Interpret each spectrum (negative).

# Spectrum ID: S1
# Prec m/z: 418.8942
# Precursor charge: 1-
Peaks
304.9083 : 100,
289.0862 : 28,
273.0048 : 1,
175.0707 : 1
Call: Likely inorganic or metal-containing ion. A better scan would help confirm this. (p = 0.78). Eluted at 611 s. Energy setting: 35.

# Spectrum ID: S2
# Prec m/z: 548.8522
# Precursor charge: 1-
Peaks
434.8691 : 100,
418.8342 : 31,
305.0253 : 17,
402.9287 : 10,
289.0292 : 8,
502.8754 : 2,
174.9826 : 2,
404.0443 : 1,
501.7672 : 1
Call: Likely inorganic or metal-containing ion. (p = 0.80). Eluted at 612 s. Energy setting: 35.

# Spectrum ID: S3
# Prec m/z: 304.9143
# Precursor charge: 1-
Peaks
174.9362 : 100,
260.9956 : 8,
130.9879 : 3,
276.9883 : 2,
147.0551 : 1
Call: Likely inorganic or metal-containing ion. (p = 0.65). Eluted at 612 s. Energy setting: 35.

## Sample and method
Listed for the study as a whole: Petroselinum crispum, blank sample
Mass spectrometer: LTQ-FT (Thermo Fisher Scientific)
Sample: treatment: greenhouse grown, 34S labeled; tissue: shoot; cultivar: Paramount; organism: Petroselinum crispum
Dataset: LC-MS analysis of parsley
